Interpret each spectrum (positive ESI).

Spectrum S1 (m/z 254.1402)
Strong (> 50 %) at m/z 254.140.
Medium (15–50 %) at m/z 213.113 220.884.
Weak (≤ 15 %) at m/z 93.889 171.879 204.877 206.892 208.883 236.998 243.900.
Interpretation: Tentative composition C14H16N5+. Another ion of the same compound would help confirm this. Observed at 11.9 min.

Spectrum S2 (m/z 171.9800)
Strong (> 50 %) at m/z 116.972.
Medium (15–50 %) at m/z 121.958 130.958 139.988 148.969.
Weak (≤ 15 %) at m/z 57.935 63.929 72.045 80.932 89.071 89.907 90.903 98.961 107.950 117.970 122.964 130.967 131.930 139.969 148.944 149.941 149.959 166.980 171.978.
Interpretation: Likely inorganic or metal-containing ion. A better scan would help confirm this. Observed at 11.9 min.

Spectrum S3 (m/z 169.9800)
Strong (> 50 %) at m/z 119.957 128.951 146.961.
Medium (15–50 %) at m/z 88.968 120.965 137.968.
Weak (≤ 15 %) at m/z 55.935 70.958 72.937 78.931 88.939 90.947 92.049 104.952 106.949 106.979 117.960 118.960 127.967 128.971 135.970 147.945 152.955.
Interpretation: Likely inorganic or metal-containing ion. Observed at 11.9 min.

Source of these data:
Organism or sample type: Mus musculus
Instrument: Q Exactive
Run details: treatment: heat-killed Mycobacterium vaccae immunization; setting: chronic disruption of rhythms; method: C18 reverse phase, positive mode, Q Exactive; social defeat: yes; latitude and longitude as deposited: 40.10 N, 107.25 W; time: day 64; material: blood plasma; strain: C57BL/6N
Dataset: ONR Primary - plasma
